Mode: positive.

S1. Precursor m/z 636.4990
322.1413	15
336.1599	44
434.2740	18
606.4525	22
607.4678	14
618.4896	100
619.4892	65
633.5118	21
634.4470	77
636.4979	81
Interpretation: Best ion formula, uncertain: C41H66NO4+. Elutes at 13.8 min.

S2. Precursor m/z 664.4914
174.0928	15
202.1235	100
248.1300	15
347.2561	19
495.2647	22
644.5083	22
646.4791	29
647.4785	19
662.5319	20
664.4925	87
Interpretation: Best ion formula, uncertain: C35H71NO8P+. A better scan would help confirm this. Elutes at 13.7 min.

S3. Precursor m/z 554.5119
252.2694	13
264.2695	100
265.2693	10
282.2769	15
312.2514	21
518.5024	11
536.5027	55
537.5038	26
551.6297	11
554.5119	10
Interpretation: Ion formula C34H68NO4+; adduct and structure open. A better scan would help confirm this. Elutes at 13.4 min.

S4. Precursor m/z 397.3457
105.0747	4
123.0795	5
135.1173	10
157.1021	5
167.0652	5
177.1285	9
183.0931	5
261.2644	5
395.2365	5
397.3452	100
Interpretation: Best ion formula, uncertain: C28H45O+. Elutes at 13.1 min.

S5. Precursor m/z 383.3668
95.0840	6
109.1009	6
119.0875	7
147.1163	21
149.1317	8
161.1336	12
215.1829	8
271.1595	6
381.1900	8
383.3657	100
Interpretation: Ion formula C28H47+; adduct and structure open. Elutes at 13.6 min.

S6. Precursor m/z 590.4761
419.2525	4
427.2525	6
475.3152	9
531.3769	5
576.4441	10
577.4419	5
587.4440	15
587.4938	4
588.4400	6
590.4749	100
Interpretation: Ion formula C34H65NNaO5+; adduct and structure open. Another ion of the same compound would help confirm this. Elutes at 13.8 min.

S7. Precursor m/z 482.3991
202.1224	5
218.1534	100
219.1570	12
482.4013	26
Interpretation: Candidate ion formulas, none certain: C32H52NO2+ (50% of fragment height). The first would be C32H51NO2 as [M+H]+. Under C32H52NO2+: main product ions: 218.1534 C14H20NO+, 202.1224 C13H16NO+. Elutes at 13.7 min.

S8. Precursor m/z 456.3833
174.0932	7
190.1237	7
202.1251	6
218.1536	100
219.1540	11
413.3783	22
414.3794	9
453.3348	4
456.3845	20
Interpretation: Precursor loses HNCO to 413.3783. Candidate ion formulas, none certain: C30H50NO2+ (33% of fragment height). Elutes at 13.7 min.

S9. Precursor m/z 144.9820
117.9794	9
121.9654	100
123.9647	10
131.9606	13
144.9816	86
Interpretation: Likely inorganic or metal-containing ion. Elutes at 13.8 min.

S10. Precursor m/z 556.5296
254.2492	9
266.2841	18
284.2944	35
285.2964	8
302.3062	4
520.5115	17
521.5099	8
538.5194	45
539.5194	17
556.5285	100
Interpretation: A weak lead: Cer 34:0;O3, C34H69NO4, [M+H]+. A better scan would help confirm this. Elutes at 13.3 min.
Fragment ions: m/z 266.2841 C18H36N+; m/z 284.2944 C18H38NO+; m/z 538.5194 C34H68NO3+ (H2O lost); m/z 556.5285 C34H70NO4+ precursor

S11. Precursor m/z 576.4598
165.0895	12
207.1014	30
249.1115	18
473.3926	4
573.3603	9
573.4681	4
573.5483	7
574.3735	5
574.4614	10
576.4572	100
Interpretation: Ion formula C33H63NNaO5+; adduct and structure open. Another ion of the same compound would help confirm this. Elutes at 13.5 min.

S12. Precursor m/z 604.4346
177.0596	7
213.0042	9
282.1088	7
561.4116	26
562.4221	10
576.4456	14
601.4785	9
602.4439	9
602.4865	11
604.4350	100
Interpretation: Precursor loses C2H2O to 562.4221. Elutes at 13.7 min.

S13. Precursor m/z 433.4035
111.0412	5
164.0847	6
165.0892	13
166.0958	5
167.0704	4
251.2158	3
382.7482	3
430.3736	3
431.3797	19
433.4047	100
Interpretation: Fragments with one fitting formula: 167.0704 C9H11O3+. Elutes at 13.6 min.

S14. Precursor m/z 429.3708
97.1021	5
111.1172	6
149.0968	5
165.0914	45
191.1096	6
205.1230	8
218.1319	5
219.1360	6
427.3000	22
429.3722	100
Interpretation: Ion formula C29H49O2+; adduct and structure open. A better scan would help confirm this. Elutes at 13.5 min.

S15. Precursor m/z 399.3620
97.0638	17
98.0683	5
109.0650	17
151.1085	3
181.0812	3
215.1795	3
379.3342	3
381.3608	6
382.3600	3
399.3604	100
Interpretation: Ion formula C28H47O+; adduct and structure open. Elutes at 13.3 min.

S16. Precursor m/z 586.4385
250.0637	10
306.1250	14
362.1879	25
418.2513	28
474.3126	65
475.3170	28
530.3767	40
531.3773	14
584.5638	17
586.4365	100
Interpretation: Likely formula C36H60NO3P ([M+H]+, ion C36H61NO3P+). Class: Benzene and substituted derivatives. Elutes at 13.8 min.
Fragment ions: m/z 306.1250 C16H21NO3P+; m/z 362.1879 C20H29NO3P+; m/z 418.2513 C24H37NO3P+; m/z 474.3126 C28H45NO3P+; m/z 530.3767 C32H53NO3P+ (C4H8 lost); m/z 586.4365 C36H61NO3P+ precursor
Candidates for C36H60NO3P [M+H]+, with the chance of each: CCCCN(CCCC)P(=O)(Oc1ccc(C(C)(C)C)cc1C(C)(C)C)Oc1ccc(C(C)(C)C)cc1C(C)(C)C (in silico): 0.11; CC(C)(C)c1cc(C(C)(C)C)c(OP(N)(=O)Oc2c(C(C)(C)C)cc(C(C)(C)C)cc2C(C)(C)C)c(C(C)(C)C)c1 (in silico): 0.03; none of these: 0.86

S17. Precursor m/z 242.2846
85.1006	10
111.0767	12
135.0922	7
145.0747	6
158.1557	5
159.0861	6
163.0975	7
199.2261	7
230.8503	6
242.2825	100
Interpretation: Best ion formula, uncertain: C16H36N+. Elutes at 13.0 min.

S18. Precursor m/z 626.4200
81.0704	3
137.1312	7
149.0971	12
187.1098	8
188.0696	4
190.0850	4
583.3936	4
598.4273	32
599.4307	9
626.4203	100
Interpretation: Fragments with one fitting formula: 81.0704 C6H9+. Elutes at 13.4 min.

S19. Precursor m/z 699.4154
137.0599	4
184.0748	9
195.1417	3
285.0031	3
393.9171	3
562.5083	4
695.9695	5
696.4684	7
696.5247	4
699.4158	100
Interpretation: Fragments with one fitting formula: 137.0599 C8H9O2+. Elutes at 13.4 min.

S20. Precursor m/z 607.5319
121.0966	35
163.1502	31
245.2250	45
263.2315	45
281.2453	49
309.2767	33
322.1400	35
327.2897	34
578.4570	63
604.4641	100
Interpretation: Fragments with one fitting formula: 121.0966 C4H13N2O2+. Elutes at 13.8 min.

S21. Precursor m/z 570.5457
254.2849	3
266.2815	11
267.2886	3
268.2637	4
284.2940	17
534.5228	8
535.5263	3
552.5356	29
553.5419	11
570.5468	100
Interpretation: A weak lead: Cer 35:0;O3, C35H71NO4, [M+H]+. Elutes at 13.6 min.
Fragment ions: m/z 268.2637 C17H34NO+; m/z 284.2940 C18H38NO+; m/z 534.5228 C35H68NO2+ (2 H2O lost); m/z 552.5356 C35H70NO3+ (H2O lost); m/z 570.5468 C35H72NO4+ precursor

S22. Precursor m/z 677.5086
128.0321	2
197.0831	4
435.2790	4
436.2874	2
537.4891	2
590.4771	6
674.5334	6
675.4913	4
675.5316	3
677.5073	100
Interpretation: Best ion formula, uncertain: C37H70N2NaO7+. Another ion of the same compound would help confirm this. Elutes at 13.2 min.

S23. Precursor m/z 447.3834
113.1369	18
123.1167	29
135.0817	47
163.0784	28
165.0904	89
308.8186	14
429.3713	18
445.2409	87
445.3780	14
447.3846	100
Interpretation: Likely formula C29H50O3 ([M+H]+, ion C29H51O3+). Elutes at 13.3 min.

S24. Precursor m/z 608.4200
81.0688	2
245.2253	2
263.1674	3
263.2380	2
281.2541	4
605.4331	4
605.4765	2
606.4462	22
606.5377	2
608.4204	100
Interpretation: Best ion formula, uncertain: C36H60NNaO3P+. Another ion of the same compound would help confirm this. Elutes at 13.8 min.

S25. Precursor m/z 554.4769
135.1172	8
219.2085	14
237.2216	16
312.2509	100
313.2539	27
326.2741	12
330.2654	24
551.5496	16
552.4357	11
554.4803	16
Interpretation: Best ion formula, uncertain: C33H64NO5+. Elutes at 13.5 min.

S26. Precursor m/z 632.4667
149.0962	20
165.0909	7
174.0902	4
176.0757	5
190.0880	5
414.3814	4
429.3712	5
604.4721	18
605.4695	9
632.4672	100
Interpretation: Precursor loses CO to 604.4721. Fragments with one fitting formula: 149.0962 C10H13O+. Elutes at 13.0 min.

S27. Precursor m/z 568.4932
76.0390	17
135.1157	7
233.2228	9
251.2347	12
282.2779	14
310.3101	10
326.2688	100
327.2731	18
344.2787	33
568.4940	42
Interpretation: Tentatively CC(C)CCCCCCCCCCCC(=O)OC(CCCCCCCCCCCC(C)C)CC(=O)NCC(=O)O or a related isomer (C34H65NO5, [M+H]+). Elutes at 13.8 min.
Fragment ions: m/z 76.0390 C2H6NO2+; m/z 135.1157 C10H15+; m/z 282.2779 C18H36NO+; m/z 310.3101 C20H40NO+; m/z 326.2688 C19H36NO3+; m/z 344.2787 C19H38NO4+; m/z 568.4940 C34H66NO5+ precursor
Candidates for C34H65NO5 [M+H]+, with the chance of each: CC(C)CCCCCCCCCCCC(=O)OC(CCCCCCCCCCCC(C)C)CC(=O)NCC(=O)O: 0.57; CCCCCCCCCCCCCCC(CC(=O)NCC(=O)O)OC(=O)CCCCCCCCCCCC(C)C: 0.05; none of these: 0.38

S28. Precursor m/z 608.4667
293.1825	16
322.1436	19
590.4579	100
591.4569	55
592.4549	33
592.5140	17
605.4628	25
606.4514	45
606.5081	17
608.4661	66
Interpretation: Best ion formula, uncertain: C39H62NO4+. Elutes at 13.0 min.

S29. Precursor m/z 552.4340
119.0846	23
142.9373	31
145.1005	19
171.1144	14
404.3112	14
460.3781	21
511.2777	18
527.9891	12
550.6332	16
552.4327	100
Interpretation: Fragments with one fitting formula: 145.1005 C11H13+. Elutes at 13.7 min.

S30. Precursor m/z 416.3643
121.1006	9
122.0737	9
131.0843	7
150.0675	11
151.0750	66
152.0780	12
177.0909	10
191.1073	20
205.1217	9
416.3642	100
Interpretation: Fragments with one fitting formula: 121.1006 C9H13+. Elutes at 13.3 min.

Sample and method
Organism: Mus musculus
Instrument: maXis
Dataset: CalTech murine model autism study
